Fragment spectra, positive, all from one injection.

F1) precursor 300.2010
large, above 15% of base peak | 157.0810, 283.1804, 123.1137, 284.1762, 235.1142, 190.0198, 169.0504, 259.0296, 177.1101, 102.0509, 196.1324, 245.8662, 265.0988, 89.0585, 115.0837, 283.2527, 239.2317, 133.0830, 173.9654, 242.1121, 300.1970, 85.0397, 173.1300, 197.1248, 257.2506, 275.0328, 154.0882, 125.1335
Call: Best ion formula, uncertain: C12H30NO7+. This spectrum alone may not be enough to confirm it. Some main peaks are unassigned, so the spectrum may be mixed. tR 66 s.

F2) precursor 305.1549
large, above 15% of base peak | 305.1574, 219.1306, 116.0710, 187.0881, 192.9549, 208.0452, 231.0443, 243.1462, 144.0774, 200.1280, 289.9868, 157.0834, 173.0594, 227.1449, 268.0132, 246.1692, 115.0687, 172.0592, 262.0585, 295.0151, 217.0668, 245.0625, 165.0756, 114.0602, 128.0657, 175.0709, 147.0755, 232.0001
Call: By mass alone: 116.0710 C5H10NO2+. Formula: undetermined. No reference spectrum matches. tR 67 s.

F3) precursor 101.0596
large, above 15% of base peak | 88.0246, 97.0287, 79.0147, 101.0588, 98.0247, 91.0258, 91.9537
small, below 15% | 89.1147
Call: Best ion formula, uncertain: C5H9O2+. A better scan would help confirm this. Some main peaks are unassigned, so the spectrum may be mixed. tR 70 s.

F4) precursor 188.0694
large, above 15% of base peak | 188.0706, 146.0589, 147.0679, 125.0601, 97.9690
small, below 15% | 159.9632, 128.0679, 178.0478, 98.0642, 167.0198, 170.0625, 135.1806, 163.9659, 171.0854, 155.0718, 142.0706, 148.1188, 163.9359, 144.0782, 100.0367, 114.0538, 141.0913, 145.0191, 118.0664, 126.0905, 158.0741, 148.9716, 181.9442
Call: Best ion formula, uncertain: C11H10NO2+. tR 67 s.

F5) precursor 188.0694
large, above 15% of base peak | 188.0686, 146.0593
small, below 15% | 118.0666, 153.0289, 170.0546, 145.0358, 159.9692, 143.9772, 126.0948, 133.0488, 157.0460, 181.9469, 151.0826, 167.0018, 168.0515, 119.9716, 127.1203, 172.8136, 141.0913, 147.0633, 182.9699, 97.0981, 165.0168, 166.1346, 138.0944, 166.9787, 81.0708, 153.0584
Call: Best ion formula, uncertain: C11H10NO2+. tR 74 s.

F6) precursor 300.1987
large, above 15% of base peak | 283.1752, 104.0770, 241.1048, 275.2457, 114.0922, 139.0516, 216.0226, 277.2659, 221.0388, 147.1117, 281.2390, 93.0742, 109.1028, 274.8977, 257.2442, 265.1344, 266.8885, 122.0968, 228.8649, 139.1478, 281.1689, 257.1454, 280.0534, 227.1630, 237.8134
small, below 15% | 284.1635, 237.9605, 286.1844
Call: By mass alone: 147.1117 C6H15N2O2+, 139.1478 C10H19+, 122.0968 C8H12N+. Formula: undetermined. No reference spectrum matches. tR 77 s.

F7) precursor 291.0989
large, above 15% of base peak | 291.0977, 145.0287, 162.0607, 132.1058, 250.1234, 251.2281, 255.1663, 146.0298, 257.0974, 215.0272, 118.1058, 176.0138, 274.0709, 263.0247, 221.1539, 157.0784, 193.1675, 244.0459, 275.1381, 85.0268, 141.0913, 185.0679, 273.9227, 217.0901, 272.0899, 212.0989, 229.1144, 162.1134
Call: Precursor loses NH3 to 274.0709. By mass alone: 141.0913 C8H13O2+. Formula: undetermined. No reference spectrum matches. tR 73 s.

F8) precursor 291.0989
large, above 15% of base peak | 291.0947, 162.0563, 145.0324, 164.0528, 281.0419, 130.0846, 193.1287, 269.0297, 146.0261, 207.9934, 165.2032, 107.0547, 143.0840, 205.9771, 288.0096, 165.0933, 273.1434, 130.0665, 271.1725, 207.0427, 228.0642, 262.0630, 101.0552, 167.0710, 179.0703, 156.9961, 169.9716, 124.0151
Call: Precursor loses C5H7NO3 to 162.0563. Formula: undetermined. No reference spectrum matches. tR 75 s.

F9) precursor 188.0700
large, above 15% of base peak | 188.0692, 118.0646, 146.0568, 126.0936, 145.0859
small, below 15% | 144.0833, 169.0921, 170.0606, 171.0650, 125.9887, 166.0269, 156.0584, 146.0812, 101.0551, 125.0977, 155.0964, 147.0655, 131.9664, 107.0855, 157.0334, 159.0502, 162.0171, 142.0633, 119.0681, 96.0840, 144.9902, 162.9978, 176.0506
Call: Composition C11H10NO2+; not identified further. tR 70 s.

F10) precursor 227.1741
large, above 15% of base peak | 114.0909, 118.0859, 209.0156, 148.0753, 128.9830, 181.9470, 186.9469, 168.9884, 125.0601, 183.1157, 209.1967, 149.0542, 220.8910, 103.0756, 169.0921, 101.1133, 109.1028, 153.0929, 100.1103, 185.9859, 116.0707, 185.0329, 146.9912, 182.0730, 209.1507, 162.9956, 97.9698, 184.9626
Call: The ion at 114.0909 would be the monomer if this is a proton-bound dimer. By mass alone: 125.0601 C7H9O2+, 118.0859 C5H12NO2+, 116.0707 C5H10NO2+, 103.0756 C5H11O2+. Formula: undetermined. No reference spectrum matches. tR 77 s.

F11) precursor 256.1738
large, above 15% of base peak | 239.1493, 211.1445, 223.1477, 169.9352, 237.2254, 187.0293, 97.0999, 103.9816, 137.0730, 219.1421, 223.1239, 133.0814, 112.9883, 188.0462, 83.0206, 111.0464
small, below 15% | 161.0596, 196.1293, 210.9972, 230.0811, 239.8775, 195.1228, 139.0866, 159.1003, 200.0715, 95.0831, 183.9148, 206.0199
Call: Formula: undetermined. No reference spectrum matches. tR 71 s.

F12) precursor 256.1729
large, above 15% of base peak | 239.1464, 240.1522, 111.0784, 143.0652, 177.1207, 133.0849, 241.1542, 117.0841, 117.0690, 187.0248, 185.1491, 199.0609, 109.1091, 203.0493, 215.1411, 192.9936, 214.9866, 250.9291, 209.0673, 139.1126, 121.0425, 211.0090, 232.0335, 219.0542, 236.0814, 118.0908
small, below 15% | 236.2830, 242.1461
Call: Precursor loses NH3 to 239.1464. Formula: undetermined. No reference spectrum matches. tR 66 s.

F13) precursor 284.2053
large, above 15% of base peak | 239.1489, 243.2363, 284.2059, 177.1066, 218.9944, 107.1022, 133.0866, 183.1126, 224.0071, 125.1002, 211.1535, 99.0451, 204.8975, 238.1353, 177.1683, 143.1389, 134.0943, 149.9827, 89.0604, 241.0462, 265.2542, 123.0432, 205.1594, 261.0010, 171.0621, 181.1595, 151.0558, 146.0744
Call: Best ion formula, uncertain: C12H30NO6+. This spectrum alone may not be enough to confirm it. tR 77 s.

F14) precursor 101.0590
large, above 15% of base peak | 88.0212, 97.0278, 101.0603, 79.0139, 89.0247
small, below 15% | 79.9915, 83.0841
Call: Best ion formula, uncertain: C5H9O2+. A better scan would help confirm this. Some main peaks are unassigned, so the spectrum may be mixed. tR 67 s.

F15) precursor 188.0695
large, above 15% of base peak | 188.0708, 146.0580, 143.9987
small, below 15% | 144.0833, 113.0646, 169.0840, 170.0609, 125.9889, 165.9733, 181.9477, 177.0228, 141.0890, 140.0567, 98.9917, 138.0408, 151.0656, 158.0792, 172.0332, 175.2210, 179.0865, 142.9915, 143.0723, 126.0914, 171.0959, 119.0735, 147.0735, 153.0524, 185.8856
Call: Best ion formula, uncertain: C11H10NO2+. tR 78 s.

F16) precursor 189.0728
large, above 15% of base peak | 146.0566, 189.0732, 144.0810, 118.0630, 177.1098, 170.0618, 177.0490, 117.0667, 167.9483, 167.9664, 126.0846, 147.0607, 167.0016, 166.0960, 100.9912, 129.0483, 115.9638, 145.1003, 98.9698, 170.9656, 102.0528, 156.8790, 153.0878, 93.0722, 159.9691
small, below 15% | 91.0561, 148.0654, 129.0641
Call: Formula: undetermined. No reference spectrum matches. tR 72 s.

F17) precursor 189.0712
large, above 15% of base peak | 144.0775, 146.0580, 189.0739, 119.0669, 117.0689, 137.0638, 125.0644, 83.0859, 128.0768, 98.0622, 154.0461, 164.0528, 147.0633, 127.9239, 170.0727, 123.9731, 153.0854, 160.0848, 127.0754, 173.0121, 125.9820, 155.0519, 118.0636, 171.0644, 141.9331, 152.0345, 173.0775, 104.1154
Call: By mass alone: 127.0754 C7H11O2+, 117.0689 C9H9+, 83.0859 C6H11+. Formula: undetermined. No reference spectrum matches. tR 76 s.

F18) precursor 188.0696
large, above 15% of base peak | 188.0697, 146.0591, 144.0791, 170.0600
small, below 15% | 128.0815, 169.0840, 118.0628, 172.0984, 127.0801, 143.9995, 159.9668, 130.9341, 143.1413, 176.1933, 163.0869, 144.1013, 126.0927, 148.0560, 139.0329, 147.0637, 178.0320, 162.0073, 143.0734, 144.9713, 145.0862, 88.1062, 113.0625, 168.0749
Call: Composition C11H10NO2+; not identified further. tR 77 s.

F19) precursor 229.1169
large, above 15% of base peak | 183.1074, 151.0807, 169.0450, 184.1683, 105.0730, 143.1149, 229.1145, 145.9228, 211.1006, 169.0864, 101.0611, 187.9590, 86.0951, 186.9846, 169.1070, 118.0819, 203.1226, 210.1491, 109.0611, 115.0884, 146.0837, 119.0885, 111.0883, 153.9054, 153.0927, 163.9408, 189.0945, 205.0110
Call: Best ion formula, uncertain: C10H17N2O4+. A better scan would help confirm this. Some main peaks are unassigned, so the spectrum may be mixed. tR 70 s.

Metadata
Species: Homo sapiens
Mass spectrometer: maXis
Sample: extract: ethanol-water (1:1); clinical group: healthy; material: skin swab, middle finger; method: C18 reverse phase, ESI positive, maXis Impact HD
Dataset: Forensic study, swabs of hands and objects, 80 volunteers.
Tags: Forensic, Objects, Human habitat, Hands, Skin, Swab
MassIVE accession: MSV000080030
